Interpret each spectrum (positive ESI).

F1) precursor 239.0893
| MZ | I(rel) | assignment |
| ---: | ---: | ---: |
| 59.050 | 197 | C3H7O+ |
| 73.029 | 78 | C3H5O2+ |
| 89.060 | 636 | C4H9O2+ |
| 95.049 | 25 |  |
| 105.034 | 471 | C7H5O+ |
| 133.086 | 245 | C6H13O3+ |
| 144.081 | 29 |  |
| 149.060 | 31 | C9H9O2+ loss of CH7NaO3 |
| 163.075 | 406 | C10H11O2+ loss of H5NaO3 |
| 164.079 | 57 |  |
| 177.992 | 26 |  |
| 195.124 | 120 |  |
| 221.079 | 58 | C10H14NaO4+ loss of H2O |
| 239.089 | 999 | C10H16NaO5+ precursor |
-> Best ion formula, uncertain: C10H16NaO5+. This scan alone may not settle the call. RT 58 s.

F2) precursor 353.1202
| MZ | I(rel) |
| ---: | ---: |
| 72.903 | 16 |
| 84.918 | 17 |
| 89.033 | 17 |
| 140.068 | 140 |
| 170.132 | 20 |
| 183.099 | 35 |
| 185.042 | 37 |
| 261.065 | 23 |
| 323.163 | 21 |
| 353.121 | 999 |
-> Best ion formula, uncertain: C15H22NaO8+. This scan alone may not settle the call. RT 66 s.

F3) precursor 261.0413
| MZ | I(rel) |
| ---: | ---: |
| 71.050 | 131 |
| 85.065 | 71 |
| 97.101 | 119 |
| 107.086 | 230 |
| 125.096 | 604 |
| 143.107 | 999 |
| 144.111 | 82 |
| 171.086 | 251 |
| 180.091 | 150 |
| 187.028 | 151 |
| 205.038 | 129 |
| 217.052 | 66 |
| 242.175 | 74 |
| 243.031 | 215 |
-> Losses from the precursor: H2O to 243.031. By mass alone: 107.086 C8H11+, 71.050 C4H7O+. No formula scored well. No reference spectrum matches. RT 63 s.

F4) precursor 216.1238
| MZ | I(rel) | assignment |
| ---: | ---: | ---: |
| 95.049 | 919 | C6H7O+ |
| 97.065 | 328 | C6H9O+ |
| 98.060 | 328 |  |
| 99.044 | 497 | C5H7O2+ |
| 107.085 | 328 | C8H11+ |
| 109.065 | 639 | C7H9O+ |
| 111.044 | 636 | C6H7O2+ |
| 111.080 | 525 | C7H11O+ |
| 153.091 | 376 | C9H13O2+ loss of CH5NO2 |
| 155.070 | 999 | C8H11O3+ loss of C2H7NO |
| 157.026 | 687 |  |
| 173.081 | 790 | C8H13O4+ loss of C2H5N |
| 181.086 | 511 | C10H13O3+ loss of H2O + NH3 |
| 199.097 | 464 | C10H15O4+ loss of NH3 |
-> Best ion formula, uncertain: C10H18NO4+. RT 64 s.

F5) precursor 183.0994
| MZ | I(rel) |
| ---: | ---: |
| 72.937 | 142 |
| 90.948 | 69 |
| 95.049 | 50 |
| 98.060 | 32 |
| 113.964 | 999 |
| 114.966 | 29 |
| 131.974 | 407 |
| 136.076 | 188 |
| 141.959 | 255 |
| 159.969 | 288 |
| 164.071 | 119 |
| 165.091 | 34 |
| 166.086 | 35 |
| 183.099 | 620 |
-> Best ion formula, uncertain: C6H11N6O+. This scan alone may not settle the call. Much of the strong signal is not assigned to this ion. RT 58 s.

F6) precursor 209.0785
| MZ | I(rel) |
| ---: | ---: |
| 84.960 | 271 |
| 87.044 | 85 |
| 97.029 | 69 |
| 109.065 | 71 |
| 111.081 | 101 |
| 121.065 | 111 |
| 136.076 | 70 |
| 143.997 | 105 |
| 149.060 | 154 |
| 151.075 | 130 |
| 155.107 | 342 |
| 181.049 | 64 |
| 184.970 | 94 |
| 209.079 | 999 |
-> Best ion formula, uncertain: C9H14NaO4+. RT 68 s.

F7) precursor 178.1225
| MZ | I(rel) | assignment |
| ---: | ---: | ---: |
| 56.965 | 42 |  |
| 58.066 | 193 | C3H8N+ |
| 73.029 | 27 |  |
| 91.054 | 101 | C7H7+ loss of C4H9NO |
| 99.081 | 37 | C6H11O+ loss of C5H5N |
| 119.049 | 413 | C8H7O+ loss of C3H9N |
| 120.053 | 41 |  |
| 128.951 | 59 |  |
| 131.002 | 53 |  |
| 135.946 | 23 |  |
| 146.961 | 40 |  |
| 149.012 | 205 |  |
| 167.023 | 52 |  |
| 178.123 | 999 | C11H16NO+ precursor |
-> Likely formula C11H16NO ([M]+, ion C11H16NO+). RT 70 s.
Structure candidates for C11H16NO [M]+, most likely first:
  trimethyl(phenacyl)azanium, C[N+](C)(C)CC(=O)c1ccccc1, p=0.50
  none of these, p=0.50

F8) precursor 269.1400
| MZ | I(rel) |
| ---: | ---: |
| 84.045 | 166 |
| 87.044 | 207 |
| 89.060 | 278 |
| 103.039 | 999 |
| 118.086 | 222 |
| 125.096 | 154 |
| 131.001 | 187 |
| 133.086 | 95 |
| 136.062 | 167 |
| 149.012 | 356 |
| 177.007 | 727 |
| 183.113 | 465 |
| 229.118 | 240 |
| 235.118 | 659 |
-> By mass alone: 103.039 C4H7O3+, 89.060 C4H9O2+, 87.044 C4H7O2+, 84.045 C4H6NO+. Often a marker: 89.060 (polyethylene glycol unit), 84.045 (glutamate or glutamine fragment); isomers are possible. No formula scored well. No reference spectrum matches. RT 61 s.

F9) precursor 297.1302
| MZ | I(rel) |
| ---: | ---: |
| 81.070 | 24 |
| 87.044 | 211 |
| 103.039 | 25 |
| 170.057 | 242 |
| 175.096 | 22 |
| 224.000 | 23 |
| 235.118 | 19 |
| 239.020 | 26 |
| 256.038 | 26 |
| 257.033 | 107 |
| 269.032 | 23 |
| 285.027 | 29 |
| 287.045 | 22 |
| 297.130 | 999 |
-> By mass alone: 103.039 C4H7O3+, 87.044 C4H7O2+, 81.070 C6H9+. No formula scored well. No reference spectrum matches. RT 63 s.

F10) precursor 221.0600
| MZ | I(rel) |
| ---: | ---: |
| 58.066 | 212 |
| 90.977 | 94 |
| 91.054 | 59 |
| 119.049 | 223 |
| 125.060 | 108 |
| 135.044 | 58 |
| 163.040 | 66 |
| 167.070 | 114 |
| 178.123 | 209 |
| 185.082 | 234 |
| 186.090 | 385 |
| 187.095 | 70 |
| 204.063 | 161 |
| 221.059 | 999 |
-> Best ion formula, uncertain: C10H10ClN4+. This scan alone may not settle the call. RT 59 s.

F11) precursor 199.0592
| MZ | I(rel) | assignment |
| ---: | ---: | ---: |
| 74.097 | 78 |  |
| 95.049 | 307 | C6H7O+ |
| 99.080 | 63 | C6H11O+ loss of C3O4 |
| 123.044 | 219 | C7H7O2+ loss of C2H4O3 |
| 125.003 | 53 |  |
| 128.951 | 176 |  |
| 135.945 | 56 |  |
| 140.047 | 999 | C7H8O3+• |
| 141.050 | 79 |  |
| 146.961 | 119 |  |
| 153.091 | 57 |  |
| 155.070 | 297 | C8H11O3+ loss of CO2 |
| 158.962 | 82 |  |
| 181.050 | 53 | C9H9O4+ loss of H2O |
-> [M+H]+ of C9H10O5; a weak lead is Syringic acid, COc1cc(C(=O)O)cc(OC)c1O or something close to it. Class: Benzene and substituted derivatives. RT 66 s.
Structure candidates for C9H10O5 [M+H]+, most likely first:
  Syringic acid, COc1cc(C(=O)O)cc(OC)c1O, p=0.20
  3-Hydroxy-4,5-dimethoxybenzoic acid, COc1cc(C(=O)O)cc(O)c1OC, p=0.18
  none of these, p=0.62

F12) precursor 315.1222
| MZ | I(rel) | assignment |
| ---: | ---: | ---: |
| 105.034 | 155 | C7H5O+ benzoyl |
| 149.060 | 999 | C9H9O2+ (*CCOC(=O)c1ccccc1) |
| 150.063 | 98 |  |
| 206.118 | 32 |  |
| 257.033 | 28 |  |
| 269.151 | 36 |  |
| 285.027 | 20 |  |
-> Likely Diethylene glycol dibenzoate, O=C(OCCOCCOC(=O)c1ccccc1)c1ccccc1 (C18H18O5, [M+H]+). RT 58 s.
Structure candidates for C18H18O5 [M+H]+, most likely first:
  Diethylene glycol dibenzoate, O=C(OCCOCCOC(=O)c1ccccc1)c1ccccc1, p=0.84
  none of these, p=0.16

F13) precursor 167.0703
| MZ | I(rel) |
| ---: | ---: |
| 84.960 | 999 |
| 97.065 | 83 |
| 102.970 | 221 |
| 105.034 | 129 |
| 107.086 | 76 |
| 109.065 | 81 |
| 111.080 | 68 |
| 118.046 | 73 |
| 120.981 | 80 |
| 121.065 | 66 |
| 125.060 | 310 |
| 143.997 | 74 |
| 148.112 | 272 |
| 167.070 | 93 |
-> The ion is C9H11O3+. Much of the strong signal is not assigned to this ion. RT 60 s.

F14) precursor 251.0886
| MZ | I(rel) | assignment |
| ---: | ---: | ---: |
| 81.070 | 199 | C6H9+ |
| 95.086 | 108 | C7H11+ |
| 97.065 | 767 | C6H9O+ |
| 104.107 | 565 |  |
| 123.081 | 101 | C8H11O+ |
| 127.112 | 248 | C8H15O+ |
| 136.076 | 184 |  |
| 141.091 | 809 | C8H13O2+ |
| 155.107 | 397 | C9H15O2+ loss of C2HNaO3 |
| 179.107 | 100 |  |
| 197.117 | 650 |  |
| 209.079 | 375 | C9H14NaO4+ loss of C2H2O |
| 215.128 | 459 |  |
| 251.090 | 999 | C11H16NaO5+ precursor |
-> Best ion formula, uncertain: C11H16NaO5+. Another ion of the same compound would help confirm this. RT 58 s.

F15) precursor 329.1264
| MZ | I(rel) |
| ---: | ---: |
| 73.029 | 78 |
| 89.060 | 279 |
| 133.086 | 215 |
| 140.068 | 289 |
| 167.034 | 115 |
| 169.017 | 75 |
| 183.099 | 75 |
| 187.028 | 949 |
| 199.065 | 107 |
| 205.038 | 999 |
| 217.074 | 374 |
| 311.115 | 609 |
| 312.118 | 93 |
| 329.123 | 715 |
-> Losses from the precursor: H2O to 311.115. By mass alone: 89.060 C4H9O2+, 73.029 C3H5O2+. Often a marker: 89.060 (polyethylene glycol unit); isomers are possible. No formula scored well. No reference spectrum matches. RT 64 s.

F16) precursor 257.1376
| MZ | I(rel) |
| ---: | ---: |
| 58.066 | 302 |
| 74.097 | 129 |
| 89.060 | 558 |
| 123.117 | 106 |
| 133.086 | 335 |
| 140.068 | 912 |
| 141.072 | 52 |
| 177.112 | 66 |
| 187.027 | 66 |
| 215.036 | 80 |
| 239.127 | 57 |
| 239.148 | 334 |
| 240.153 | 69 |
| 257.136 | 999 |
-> By mass alone: 123.117 C9H15+, 89.060 C4H9O2+, 74.097 C4H12N+, 58.066 C3H8N+. Often a marker: 89.060 (polyethylene glycol unit); isomers are possible. No formula scored well. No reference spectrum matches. RT 63 s.

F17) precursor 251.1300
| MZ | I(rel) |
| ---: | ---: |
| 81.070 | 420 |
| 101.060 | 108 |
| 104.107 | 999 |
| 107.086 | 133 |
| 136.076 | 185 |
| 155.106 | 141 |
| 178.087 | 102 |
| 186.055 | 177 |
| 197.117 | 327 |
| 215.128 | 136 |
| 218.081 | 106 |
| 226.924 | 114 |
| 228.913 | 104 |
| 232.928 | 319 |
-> By mass alone: 107.086 C8H11+, 81.070 C6H9+. No formula scored well. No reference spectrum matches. RT 70 s.

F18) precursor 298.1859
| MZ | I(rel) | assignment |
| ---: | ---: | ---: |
| 87.044 | 826 | C4H7O2+ |
| 89.060 | 377 | C4H9O2+ |
| 97.065 | 101 | C6H9O+ |
| 103.039 | 641 | C4H7O3+ |
| 114.091 | 625 |  |
| 121.085 | 220 | C5H13O3+ |
| 131.070 | 241 | C6H11O3+ |
| 133.086 | 409 | C6H13O3+ |
| 136.062 | 282 |  |
| 207.123 | 441 | C9H19O5+ loss of C3H9NO2 |
| 232.928 | 99 |  |
| 235.117 | 227 | C10H19O6+ loss of C2H9NO |
| 253.128 | 999 | C10H21O7+ loss of C2H7N |
| 281.135 | 217 |  |
-> The ion is C12H28NO7+. This scan alone may not settle the call. RT 70 s.

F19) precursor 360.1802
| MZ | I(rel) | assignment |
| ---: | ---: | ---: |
| 85.029 | 164 | C4H5O2+ |
| 105.034 | 333 | C7H5O+ |
| 116.071 | 100 | C5H10NO2+ |
| 140.068 | 318 |  |
| 143.107 | 114 | C8H15O2+ |
| 145.050 | 112 | C6H9O4+ |
| 155.007 | 109 |  |
| 163.075 | 999 | C10H11O2+ |
| 175.034 | 141 |  |
| 186.898 | 95 |  |
| 199.064 | 158 |  |
| 215.036 | 168 |  |
| 217.074 | 178 | C12H11NO3+• |
| 260.112 | 148 |  |
-> Best ion formula, uncertain: C20H26NO5+. RT 62 s.
Structure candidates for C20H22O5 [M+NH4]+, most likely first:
  Di(propylene glycol) dibenzoate, CC(COCC(C)OC(=O)c1ccccc1)OC(=O)c1ccccc1, p=0.13
  2-(2-benzoyloxypropoxy)propyl benzoate, CC(COC(=O)c1ccccc1)OCC(C)OC(=O)c1ccccc1, p=0.10
  none of these, p=0.77

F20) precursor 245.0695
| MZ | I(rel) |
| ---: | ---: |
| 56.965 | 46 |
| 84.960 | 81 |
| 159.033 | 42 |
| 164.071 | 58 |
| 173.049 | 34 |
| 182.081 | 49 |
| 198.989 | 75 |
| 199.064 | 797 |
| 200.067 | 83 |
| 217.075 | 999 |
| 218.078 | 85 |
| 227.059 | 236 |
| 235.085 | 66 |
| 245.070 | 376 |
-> Reads as metal adduct ion. RT 60 s.

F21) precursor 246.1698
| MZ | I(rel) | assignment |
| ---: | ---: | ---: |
| 85.029 | 260 | C4H5O2+ |
| 95.049 | 263 | C6H7O+ |
| 97.028 | 301 | C5H5O2+ |
| 99.044 | 296 | C5H7O2+ |
| 115.037 | 309 |  |
| 124.087 | 999 |  |
| 149.013 | 305 |  |
| 151.076 | 335 | C9H11O2+ loss of C3H13NO2 |
| 187.097 | 603 | C9H15O4+ loss of C3H9N |
| 198.989 | 759 |  |
| 199.064 | 468 |  |
| 200.164 | 345 | C11H22NO2+ loss of CH2O2 |
| 217.075 | 470 |  |
| 246.170 | 548 | C12H24NO4+ precursor |
-> Best ion formula, uncertain: C12H24NO4+. RT 68 s.

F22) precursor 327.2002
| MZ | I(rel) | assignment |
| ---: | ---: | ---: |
| 73.029 | 153 | C3H5O2+ |
| 87.044 | 59 | C4H7O2+ |
| 89.060 | 999 | C4H9O2+ |
| 98.984 | 44 |  |
| 114.092 | 39 |  |
| 133.086 | 484 | C6H13O3+ |
| 140.068 | 68 |  |
| 177.112 | 66 | C8H17O4+ |
| 195.088 | 39 |  |
| 283.175 | 180 | C12H27O7+ loss of C2H4O |
-> [M+H]+ of C14H30O8; best candidate, uncertain: heptaethylene glycol, OCCOCCOCCOCCOCCOCCOCCO. RT 70 s.
Structure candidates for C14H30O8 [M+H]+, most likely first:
  heptaethylene glycol, OCCOCCOCCOCCOCCOCCOCCO, p=0.59
  none of these, p=0.41

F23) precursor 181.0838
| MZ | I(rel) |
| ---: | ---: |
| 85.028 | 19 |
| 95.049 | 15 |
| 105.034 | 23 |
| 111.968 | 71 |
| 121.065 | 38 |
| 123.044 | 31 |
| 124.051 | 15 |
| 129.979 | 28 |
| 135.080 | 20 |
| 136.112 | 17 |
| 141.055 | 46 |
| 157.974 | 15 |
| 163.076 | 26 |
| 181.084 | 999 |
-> Best ion formula, uncertain: C8H14NaO3+. This scan alone may not settle the call. RT 71 s.

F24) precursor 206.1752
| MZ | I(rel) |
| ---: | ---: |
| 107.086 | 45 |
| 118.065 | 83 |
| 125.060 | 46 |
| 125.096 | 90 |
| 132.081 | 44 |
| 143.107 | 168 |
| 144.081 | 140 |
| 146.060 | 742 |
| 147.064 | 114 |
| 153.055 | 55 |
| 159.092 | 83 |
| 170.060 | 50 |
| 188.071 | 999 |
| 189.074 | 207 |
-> Best ion formula, uncertain: C10H24NO3+. This scan alone may not settle the call. Much of the strong signal is not assigned to this ion. RT 59 s.

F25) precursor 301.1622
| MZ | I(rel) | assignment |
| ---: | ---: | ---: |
| 81.070 | 44 | C6H9+ |
| 87.044 | 182 | C4H7O2+ |
| 89.060 | 487 | C4H9O2+ |
| 95.086 | 49 | C7H11+ |
| 125.096 | 137 | C8H13O+ |
| 133.086 | 216 | C6H13O3+ |
| 140.069 | 135 |  |
| 143.107 | 222 | C8H15O2+ |
| 217.074 | 66 |  |
| 227.023 | 58 |  |
| 256.039 | 46 |  |
| 269.099 | 391 |  |
| 283.174 | 238 |  |
| 301.162 | 999 | C13H26NaO6+ precursor |
-> Best ion formula, uncertain: C13H26NaO6+. Another ion of the same compound would help confirm this. RT 64 s.

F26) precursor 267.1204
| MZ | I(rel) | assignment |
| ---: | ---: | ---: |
| 72.937 | 22 |  |
| 73.029 | 124 | C3H5O2+ |
| 89.060 | 110 | C4H9O2+ |
| 96.045 | 20 |  |
| 107.085 | 24 | C8H11+ |
| 125.096 | 32 | C8H13O+ |
| 133.086 | 32 | C6H13O3+ |
| 136.061 | 72 |  |
| 143.106 | 37 | C8H15O2+ |
| 172.990 | 20 |  |
| 182.026 | 82 |  |
| 227.023 | 20 |  |
| 242.993 | 20 |  |
| 267.120 | 999 | C12H20NaO5+ precursor |
-> Likely formula C12H20O5 ([M+Na]+, ion C12H20NaO5+). This scan alone may not settle the call. RT 62 s.

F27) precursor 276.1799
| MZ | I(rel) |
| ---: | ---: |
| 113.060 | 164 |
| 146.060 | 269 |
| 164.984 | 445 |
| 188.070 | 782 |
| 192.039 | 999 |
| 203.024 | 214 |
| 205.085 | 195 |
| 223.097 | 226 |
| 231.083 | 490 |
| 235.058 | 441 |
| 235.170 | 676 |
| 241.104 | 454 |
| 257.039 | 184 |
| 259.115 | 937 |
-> Best ion formula, uncertain: C13H26NO5+. This scan alone may not settle the call. RT 61 s.

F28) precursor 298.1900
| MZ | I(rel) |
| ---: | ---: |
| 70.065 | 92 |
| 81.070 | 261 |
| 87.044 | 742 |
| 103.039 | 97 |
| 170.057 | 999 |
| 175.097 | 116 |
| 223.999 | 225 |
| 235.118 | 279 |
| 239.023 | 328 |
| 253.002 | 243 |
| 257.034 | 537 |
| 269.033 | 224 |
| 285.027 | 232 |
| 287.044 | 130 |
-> By mass alone: 87.044 C4H7O2+, 81.070 C6H9+, 70.065 C4H8N+. No formula scored well. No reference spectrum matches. RT 60 s.

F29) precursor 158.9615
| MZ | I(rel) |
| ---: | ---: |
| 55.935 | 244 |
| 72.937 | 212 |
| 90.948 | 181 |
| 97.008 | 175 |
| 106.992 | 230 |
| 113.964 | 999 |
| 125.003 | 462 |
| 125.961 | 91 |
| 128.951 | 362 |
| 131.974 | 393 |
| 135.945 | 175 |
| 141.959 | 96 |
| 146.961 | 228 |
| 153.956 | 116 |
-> Reads as inorganic or metal-containing ion. RT 61 s.

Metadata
Sample origin: Homo sapiens
Instrument: Q Exactive
Sample metadata: time: day 3; method: C18 reverse phase, positive ESI, Q Exactive; extract: ethanol-water (9:1); material: feces
Keywords: SEED, untargeted metabolomics, fecal
